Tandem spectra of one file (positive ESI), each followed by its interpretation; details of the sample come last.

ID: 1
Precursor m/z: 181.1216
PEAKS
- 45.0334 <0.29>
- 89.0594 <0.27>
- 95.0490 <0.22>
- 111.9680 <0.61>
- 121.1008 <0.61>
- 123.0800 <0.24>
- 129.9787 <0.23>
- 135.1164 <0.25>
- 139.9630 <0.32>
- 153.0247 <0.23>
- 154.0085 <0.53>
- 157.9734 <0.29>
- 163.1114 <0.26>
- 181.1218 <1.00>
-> C11H17O2+; most likely C11H16O2 as [M+H]+. No structure assigned. Retention 30.1 min.

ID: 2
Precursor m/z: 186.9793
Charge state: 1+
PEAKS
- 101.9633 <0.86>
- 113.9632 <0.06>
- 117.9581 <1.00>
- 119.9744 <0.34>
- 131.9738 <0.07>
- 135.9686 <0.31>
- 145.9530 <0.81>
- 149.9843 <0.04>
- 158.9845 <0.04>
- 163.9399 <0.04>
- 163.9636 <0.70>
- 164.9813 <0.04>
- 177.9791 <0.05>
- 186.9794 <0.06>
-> Likely inorganic or metal-containing ion. Retention 30.1 min.

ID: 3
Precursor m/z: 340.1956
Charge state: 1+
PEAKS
- 57.0697 <0.18> "C4H9+"
- 59.0490 <0.61> "C3H7O+"
- 60.0442 <0.32>
- 69.0697 <0.15> "C5H9+"
- 73.0281 <0.69> "C3H5O2+"
- 81.0696 <0.23> "C6H9+"
- 87.0437 <0.64> "C4H7O2+"
- 89.0593 <0.16> "C4H9O2+"
- 95.0852 <0.21> "C7H11+"
- 101.0592 <0.34> "C5H9O2+"
- 106.0495 <1.00>
- 133.1010 <0.16>
- 217.1942 <0.16>
- 323.1877 <0.15>
-> Composition C14H30NO8+; not identified further. This scan alone may not settle the call. Retention 30.1 min.

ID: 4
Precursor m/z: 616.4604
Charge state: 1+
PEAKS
- 73.0281 <0.26> "C3H5O2+"
- 80.0541 <0.08>
- 87.0437 <0.29> "C4H7O2+"
- 87.0619 <0.09>
- 89.0593 <0.81> "C4H9O2+"
- 99.0800 <0.11> "C6H11O+"
- 101.0593 <0.09> "C5H9O2+"
- 102.0670 <0.11>
- 115.0749 <0.18> "C6H11O2+"
- 117.0905 <1.00> "C6H13O2+"
- 124.0801 <0.08>
- 133.0854 <0.47>
- 175.1323 <0.28> "C9H19O3+"
- 177.1116 <0.12> "C8H17O4+"
-> C30H66NO11+; most likely C30H62O11 as [M+NH4]+. No structure assigned. Retention 30.1 min.

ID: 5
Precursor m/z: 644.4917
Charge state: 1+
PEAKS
- 73.0281 <0.27> "C3H5O2+"
- 80.0541 <0.10>
- 87.0437 <0.32> "C4H7O2+"
- 87.0619 <0.10>
- 89.0593 <1.00> "C4H9O2+"
- 101.0593 <0.11> "C5H9O2+"
- 102.0671 <0.11>
- 103.0749 <0.09> "C5H11O2+"
- 115.0749 <0.09> "C6H11O2+"
- 117.0905 <0.54> "C6H13O2+"
- 129.0904 <0.09> "C7H13O2+"
- 133.0854 <0.54>
- 175.1323 <0.12> "C9H19O3+"
- 177.1115 <0.16> "C8H17O4+"
-> C32H70NO11+; most likely C32H66O11 as [M+NH4]+. No structure assigned. Retention 30.1 min.
Possible structures for C32H66O11 [M+NH4]+ (probability): CCCCCCCCCCCCOCCOCCOCCOCCOCCOCCOCCOCCOCCOCCO, p=0.38; something else, p=0.62

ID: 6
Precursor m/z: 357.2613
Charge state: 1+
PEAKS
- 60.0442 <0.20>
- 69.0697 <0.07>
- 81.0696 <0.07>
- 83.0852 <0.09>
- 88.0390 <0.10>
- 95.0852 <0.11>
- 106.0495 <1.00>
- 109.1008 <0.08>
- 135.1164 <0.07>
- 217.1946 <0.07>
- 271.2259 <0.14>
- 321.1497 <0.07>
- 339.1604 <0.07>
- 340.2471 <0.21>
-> Small ions: 135.1164 C10H15+, 109.1008 C8H13+, 106.0495 C3H8NO3+, 95.0852 C7H11+, 88.0390 C3H6NO2+, 83.0852 C6H11+, 81.0696 C6H9+, 69.0697 C5H9+, 60.0442 C2H6NO+. Retention 30.1 min.

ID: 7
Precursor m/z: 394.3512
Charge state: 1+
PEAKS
- 57.0697 <0.20> "C4H9+"
- 59.0490 <0.16> "C3H7O+"
- 71.0853 <0.15> "C5H11+"
- 74.0963 <0.18>
- 85.1009 <0.13> "C6H13+"
- 87.0438 <0.48> "C4H7O2+"
- 89.0594 <0.45>
- 101.0594 <0.07> "C5H9O2+"
- 133.0856 <0.23>
- 151.0962 <0.06> "C6H15O4+"
- 177.1118 <0.07>
- 195.1222 <0.25> "C8H19O5+"
- 227.2001 <1.00>
- 228.2033 <0.09>
-> Ion formula probably C21H48NO5+. Retention 30.1 min.

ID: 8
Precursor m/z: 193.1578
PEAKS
- 46.0650 <0.57>
- 57.0697 <0.19> "C4H9+"
- 59.0490 <1.00> "C3H7O+"
- 87.0438 <0.10>
- 93.0695 <0.11> "C7H9+"
- 107.0852 <0.11> "C8H11+ (loss of C5H10O)"
- 119.0851 <0.11> "C9H11+ (loss of C4H10O)"
- 133.1007 <0.19>
- 135.1164 <0.24> "C10H15+ (loss of C3H6O)"
- 147.1165 <0.16> "C11H15+ (loss of C2H6O)"
- 167.0552 <0.12>
- 175.1112 <0.13>
- 175.1476 <0.25> "C13H19+ (loss of H2O)"
- 193.1581 <0.59> "C13H21O+ (precursor)"
-> C13H21O+; most likely C13H20O as [M+H]+. No structure assigned. Retention 30.2 min.

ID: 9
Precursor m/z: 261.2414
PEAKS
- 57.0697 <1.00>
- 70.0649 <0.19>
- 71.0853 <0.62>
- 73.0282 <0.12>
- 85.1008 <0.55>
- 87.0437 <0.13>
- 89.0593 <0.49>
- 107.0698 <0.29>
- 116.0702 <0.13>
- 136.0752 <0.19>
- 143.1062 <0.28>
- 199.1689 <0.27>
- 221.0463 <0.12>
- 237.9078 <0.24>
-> Small ions: 107.0698 C4H11O3+, 89.0593 C4H9O2+, 85.1008 C6H13+, 71.0853 C5H11+, 57.0697 C4H9+. Commonly read as 89.0593 (polyethylene glycol unit), though other structures fit. Retention 30.2 min.

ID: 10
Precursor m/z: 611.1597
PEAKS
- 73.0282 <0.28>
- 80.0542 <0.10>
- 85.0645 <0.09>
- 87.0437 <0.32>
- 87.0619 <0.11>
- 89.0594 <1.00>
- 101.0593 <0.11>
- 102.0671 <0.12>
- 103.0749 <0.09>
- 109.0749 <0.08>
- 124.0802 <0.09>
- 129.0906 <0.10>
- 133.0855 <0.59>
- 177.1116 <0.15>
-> Small ions: 129.0906 C7H13O2+, 103.0749 C5H11O2+, 101.0593 C5H9O2+, 89.0594 C4H9O2+, 87.0437 C4H7O2+, 85.0645 C5H9O+, 73.0282 C3H5O2+. Commonly read as 89.0594 (polyethylene glycol unit), though other structures fit. Formula candidates: C27H31O16+ (score 0.37, explains 77%). Retention 30.2 min.

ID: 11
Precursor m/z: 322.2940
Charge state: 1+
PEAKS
- 57.0697 <0.55> "C4H9+"
- 59.0490 <0.20> "C3H7O+"
- 71.0853 <0.47> "C5H11+"
- 73.0282 <0.28> "C3H5O2+"
- 85.1009 <0.45> "C6H13+"
- 87.0437 <0.25> "C4H7O2+"
- 89.0594 <1.00>
- 101.0593 <0.19> "C5H9O2+"
- 115.0749 <0.09> "C6H11O2+"
- 133.0854 <0.30>
- 151.0961 <0.82> "C6H15O4+"
- 171.1375 <0.37> "C10H19O2+"
- 172.1408 <0.12>
- 199.1687 <0.37>
-> Tentatively 2-[2-(2-undecoxyethoxy)ethoxy]ethanol, CCCCCCCCCCCOCCOCCOCCO or a related isomer (C17H36O4, [M+NH4]+). Retention 30.2 min.
Possible structures for C17H36O4 [M+NH4]+ (probability): 2-[2-(2-undecoxyethoxy)ethoxy]ethanol, CCCCCCCCCCCOCCOCCOCCO, p=0.69; something else, p=0.31

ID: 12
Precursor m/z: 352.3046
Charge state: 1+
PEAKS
- 57.0697 <0.24> "C4H9+"
- 59.0490 <0.20> "C3H7O+"
- 71.0853 <0.29> "C5H11+"
- 85.1009 <0.29> "C6H13+"
- 87.0438 <0.34> "C4H7O2+"
- 89.0594 <1.00>
- 101.0593 <0.71> "C5H9O2+"
- 115.0750 <0.13> "C6H11O2+"
- 133.0855 <0.43>
- 151.0960 <0.12> "C6H15O4+"
- 177.1117 <0.11>
- 195.1221 <0.31> "C8H19O5+"
- 228.2032 <0.21>
- 335.2783 <0.13> "C18H39O5+ (loss of NH3)"
-> Tentatively 2-[2-[2-(2-decoxyethoxy)ethoxy]ethoxy]ethanol, CCCCCCCCCCOCCOCCOCCOCCO or a related isomer (C18H38O5, [M+NH4]+). Retention 30.2 min.

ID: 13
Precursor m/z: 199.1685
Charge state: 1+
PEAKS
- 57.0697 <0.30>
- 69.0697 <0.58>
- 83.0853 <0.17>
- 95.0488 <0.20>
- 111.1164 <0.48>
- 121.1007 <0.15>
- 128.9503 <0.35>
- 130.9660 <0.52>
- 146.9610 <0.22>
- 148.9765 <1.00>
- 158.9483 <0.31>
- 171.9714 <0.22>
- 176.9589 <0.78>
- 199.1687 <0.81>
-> C12H23O2+; most likely C12H22O2 as [M+H]+. No structure assigned. Some main peaks are unassigned, so the spectrum may be mixed. Retention 30.2 min.

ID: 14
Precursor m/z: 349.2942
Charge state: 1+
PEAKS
- 57.0697 <0.22> "C4H9+"
- 59.0490 <0.06> "C3H7O+"
- 71.0853 <0.20> "C5H11+"
- 85.1009 <0.17> "C6H13+"
- 87.0437 <0.24> "C4H7O2+"
- 89.0593 <0.33>
- 101.0593 <0.41> "C5H9O2+"
- 133.0855 <0.13>
- 151.0960 <0.27> "C6H15O4+"
- 199.1684 <0.04>
- 227.1999 <1.00>
- 228.2031 <0.10>
-> Ion formula probably C19H41O5+. Retention 30.2 min.

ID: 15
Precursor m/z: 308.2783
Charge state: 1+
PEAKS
- 57.0333 <0.07> "C3H5O+"
- 57.0697 <0.29> "C4H9+"
- 59.0489 <0.86> "C3H7O+"
- 71.0853 <0.28> "C5H11+"
- 73.0281 <0.14> "C3H5O2+"
- 85.1008 <0.28> "C6H13+"
- 87.0437 <0.12> "C4H7O2+"
- 89.0593 <1.00>
- 101.0593 <0.15> "C5H9O2+"
- 107.0698 <0.07> "C4H11O3+"
- 117.0906 <0.13> "C6H13O2+"
- 133.0854 <0.30>
- 151.0960 <0.65> "C6H15O4+"
- 219.8745 <0.10>
-> Tentatively 2-[2-(2-decoxyethoxy)ethoxy]ethanol, CCCCCCCCCCOCCOCCOCCO or a related isomer (C16H34O4, [M+NH4]+). Retention 30.3 min.
Possible structures for C16H34O4 [M+NH4]+ (probability): 2-[2-(2-decoxyethoxy)ethoxy]ethanol, CCCCCCCCCCOCCOCCOCCO, p=0.14; something else, p=0.86

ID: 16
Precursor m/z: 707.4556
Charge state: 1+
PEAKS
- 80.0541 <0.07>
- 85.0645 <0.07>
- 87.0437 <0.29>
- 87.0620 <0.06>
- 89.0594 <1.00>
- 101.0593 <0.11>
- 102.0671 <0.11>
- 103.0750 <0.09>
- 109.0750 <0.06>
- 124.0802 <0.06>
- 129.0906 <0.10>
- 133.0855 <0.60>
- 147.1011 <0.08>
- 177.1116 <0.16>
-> Small ions: 147.1011 C7H15O3+, 129.0906 C7H13O2+, 103.0750 C5H11O2+, 101.0593 C5H9O2+, 89.0594 C4H9O2+, 87.0437 C4H7O2+, 85.0645 C5H9O+. Commonly read as 89.0594 (polyethylene glycol unit), though other structures fit. Formula candidates: C36H67O13+ (score 0.41, explains 79%). Retention 30.3 min.

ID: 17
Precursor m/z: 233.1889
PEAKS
- 57.0697 <0.04> "C4H9+"
- 59.0489 <0.04> "C3H7O+"
- 145.1007 <0.06> "C11H13+ (loss of C5H12O)"
- 173.0806 <0.04>
- 173.0952 <0.03>
- 173.1320 <0.03> "C13H17+ (loss of C3H8O)"
- 175.1110 <0.03> "C12H15O+ (loss of C4H10)"
- 187.1478 <0.03> "C14H19+ (loss of C2H6O)"
- 191.1421 <0.03> "C13H19O+ (loss of C3H6)"
- 205.0744 <0.04>
- 210.9503 <0.06>
- 215.1423 <0.08>
- 217.1064 <0.09>
- 233.1892 <1.00> "C16H25O+ (precursor)"
-> Ion formula probably C16H25O+. The call may need more than this one scan. Retention 30.3 min.

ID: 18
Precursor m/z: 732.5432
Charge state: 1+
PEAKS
- 80.0542 <0.06>
- 85.0644 <0.07> "C5H9O+"
- 87.0437 <0.34> "C4H7O2+"
- 89.0594 <1.00> "C4H9O2+"
- 101.0593 <0.09> "C5H9O2+"
- 102.0672 <0.09>
- 103.0749 <0.09> "C5H11O2+"
- 117.0906 <0.31> "C6H13O2+"
- 124.0802 <0.08>
- 129.0906 <0.10> "C7H13O2+"
- 133.0855 <0.63>
- 147.1011 <0.07> "C7H15O3+"
- 175.1324 <0.07> "C9H19O3+"
- 177.1116 <0.17> "C8H17O4+"
-> C36H78NO13+; most likely C36H74O13 as [M+NH4]+. No structure assigned. Retention 30.3 min.

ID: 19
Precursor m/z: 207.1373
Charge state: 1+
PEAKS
- 57.0333 <0.05> "C3H5O+"
- 59.0490 <0.22> "C3H7O+"
- 73.0645 <1.00> "C4H9O+"
- 130.9660 <0.18>
- 131.1062 <0.04>
- 131.9500 <0.08>
- 207.1373 <0.03> "C13H19O2+ (precursor)"
-> Ion formula probably C13H19O2+. Retention 30.3 min.

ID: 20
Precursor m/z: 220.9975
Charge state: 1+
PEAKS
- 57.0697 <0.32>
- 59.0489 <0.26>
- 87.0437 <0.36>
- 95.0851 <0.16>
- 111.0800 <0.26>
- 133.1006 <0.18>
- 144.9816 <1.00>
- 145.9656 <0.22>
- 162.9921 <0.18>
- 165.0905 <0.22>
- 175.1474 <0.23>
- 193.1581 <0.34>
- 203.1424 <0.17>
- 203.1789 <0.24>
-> Neutral losses: C2H5NO2 to 145.9656. Retention 30.3 min.

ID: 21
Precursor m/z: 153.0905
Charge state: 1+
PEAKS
- 43.0177 <0.40> "C2H3O+"
- 59.0490 <0.23> "C3H7O+ (loss of C6H6O)"
- 81.0696 <0.16> "C6H9+ (loss of C3H4O2)"
- 93.0695 <0.34> "C7H9+ (loss of C2H4O2)"
- 95.0488 <0.37> "C6H7O+ (loss of C3H6O)"
- 107.0851 <0.27> "C8H11+ (loss of CH2O2)"
- 109.0644 <0.24> "C7H9O+ (loss of C2H4O)"
- 109.1007 <0.19> "C8H13+ (loss of CO2)"
- 111.0800 <0.24> "C7H11O+ (loss of C2H2O)"
- 111.9680 <0.33>
- 126.0137 <0.53>
- 135.0801 <0.19> "C9H11O+ (loss of H2O)"
- 135.1164 <0.26>
- 153.0905 <1.00> "C9H13O2+ (precursor)"
-> C9H13O2+; most likely C9H12O2 as [M+H]+. No structure assigned. Retention 30.3 min.

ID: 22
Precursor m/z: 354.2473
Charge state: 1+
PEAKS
- 59.0490 <0.48> "C3H7O+"
- 60.0442 <0.18>
- 69.0698 <0.06> "C5H9+"
- 73.0282 <0.10> "C3H5O2+"
- 81.0696 <0.07> "C6H9+"
- 87.0437 <0.95> "C4H7O2+"
- 88.0390 <0.09>
- 89.0594 <0.10> "C4H9O2+"
- 95.0852 <0.10> "C7H11+"
- 101.0593 <0.06> "C5H9O2+"
- 106.0495 <1.00>
- 109.1007 <0.09> "C8H13+"
- 117.0906 <0.15> "C6H13O2+"
- 143.1063 <0.09> "C8H15O2+"
-> Ion formula probably C16H36NO7+. Retention 30.3 min.

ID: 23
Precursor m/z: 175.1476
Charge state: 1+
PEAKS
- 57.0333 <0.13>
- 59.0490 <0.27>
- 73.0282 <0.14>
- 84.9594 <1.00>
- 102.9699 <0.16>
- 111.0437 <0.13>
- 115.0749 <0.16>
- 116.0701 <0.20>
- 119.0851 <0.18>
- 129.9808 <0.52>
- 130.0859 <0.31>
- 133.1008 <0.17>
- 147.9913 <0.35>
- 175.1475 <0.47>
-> Composition C13H19+; not identified further. Another ion of the same compound would help confirm this. Some main peaks are unassigned, so the spectrum may be mixed. Retention 30.3 min.

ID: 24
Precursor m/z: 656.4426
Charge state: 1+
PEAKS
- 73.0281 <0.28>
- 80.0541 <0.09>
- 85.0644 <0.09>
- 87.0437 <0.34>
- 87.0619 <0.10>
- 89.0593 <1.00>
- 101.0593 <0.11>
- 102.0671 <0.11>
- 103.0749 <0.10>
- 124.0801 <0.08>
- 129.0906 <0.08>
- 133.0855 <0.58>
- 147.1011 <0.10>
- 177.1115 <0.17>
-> Small ions: 147.1011 C7H15O3+, 129.0906 C7H13O2+, 103.0749 C5H11O2+, 101.0593 C5H9O2+, 89.0593 C4H9O2+, 87.0437 C4H7O2+, 85.0644 C5H9O+, 73.0281 C3H5O2+. Commonly read as 89.0593 (polyethylene glycol unit), though other structures fit. Retention 30.3 min.

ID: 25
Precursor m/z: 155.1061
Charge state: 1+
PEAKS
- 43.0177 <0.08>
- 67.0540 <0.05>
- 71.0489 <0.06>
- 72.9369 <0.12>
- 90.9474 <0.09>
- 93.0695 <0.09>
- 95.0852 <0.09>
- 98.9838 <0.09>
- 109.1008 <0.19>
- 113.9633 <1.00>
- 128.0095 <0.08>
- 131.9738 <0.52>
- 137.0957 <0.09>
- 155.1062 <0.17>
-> C9H15O2+; most likely C9H14O2 as [M+H]+. No structure assigned. Some main peaks are unassigned, so the spectrum may be mixed. Retention 30.3 min.

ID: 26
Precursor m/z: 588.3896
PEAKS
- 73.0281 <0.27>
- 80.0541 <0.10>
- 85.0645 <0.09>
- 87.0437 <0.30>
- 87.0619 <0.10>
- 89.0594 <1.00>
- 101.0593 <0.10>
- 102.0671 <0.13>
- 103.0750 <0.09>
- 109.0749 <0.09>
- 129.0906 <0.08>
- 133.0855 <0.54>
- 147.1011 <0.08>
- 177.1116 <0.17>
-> Small ions: 147.1011 C7H15O3+, 129.0906 C7H13O2+, 103.0750 C5H11O2+, 101.0593 C5H9O2+, 89.0594 C4H9O2+, 87.0437 C4H7O2+, 85.0645 C5H9O+, 73.0281 C3H5O2+. Commonly read as 89.0594 (polyethylene glycol unit), though other structures fit. Retention 30.3 min.

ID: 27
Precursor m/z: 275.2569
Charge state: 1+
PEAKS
- 57.0697 <0.76> "C4H9+"
- 59.0490 <0.15> "C3H7O+"
- 71.0853 <0.61> "C5H11+"
- 85.1009 <0.38> "C6H13+"
- 89.0594 <1.00>
- 99.1165 <0.03>
- 107.0699 <0.68> "C4H11O3+"
-> [M+H]+ of C16H34O3; probably 2-(2-dodecoxyethoxy)ethanol, CCCCCCCCCCCCOCCOCCO or a near isomer. Class: Organooxygen compounds. Retention 30.4 min.
Possible structures for C16H34O3 [M+H]+ (probability): 2-(2-dodecoxyethoxy)ethanol, CCCCCCCCCCCCOCCOCCO, p=0.77; something else, p=0.23

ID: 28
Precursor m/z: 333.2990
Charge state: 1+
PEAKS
- 57.0697 <0.33> "C4H9+"
- 59.0489 <0.05> "C3H7O+"
- 71.0853 <0.29> "C5H11+"
- 73.0282 <0.05> "C3H5O2+"
- 85.1009 <0.20> "C6H13+"
- 87.0438 <0.12> "C4H7O2+"
- 89.0594 <0.33>
- 107.0700 <0.03>
- 133.0855 <0.06>
- 151.0963 <0.10> "C6H15O4+"
- 227.2000 <1.00>
- 228.2034 <0.11>
-> Composition C19H41O4+; not identified further. Class: Organooxygen compounds. Retention 30.4 min.

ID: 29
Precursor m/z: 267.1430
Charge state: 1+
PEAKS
- 57.0697 <0.15> "C4H9+"
- 69.0697 <0.44> "C5H9+"
- 73.0282 <1.00> "C3H5O2+"
- 81.0696 <0.16> "C6H9+"
- 83.0853 <0.37> "C6H11+"
- 89.0594 <0.42> "C4H9O2+"
- 95.0852 <0.17> "C7H11+"
- 97.1008 <0.32> "C7H13+"
- 98.9838 <0.26>
- 109.1008 <0.16> "C8H13+"
- 111.1165 <0.19> "C8H15+"
- 133.0856 <0.21>
- 133.1008 <0.12>
- 195.1223 <0.23> "C8H19O5+ (loss of C3H4O2)"
-> C11H23O7+; most likely C11H22O7 as [M+H]+. No structure assigned. Retention 30.4 min.

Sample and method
Species: Archangium primigenium
Instrument: Orbitrap Fusion
Method: Orbitrap Fusion
Dataset: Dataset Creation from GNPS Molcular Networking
Keywords: Archangium
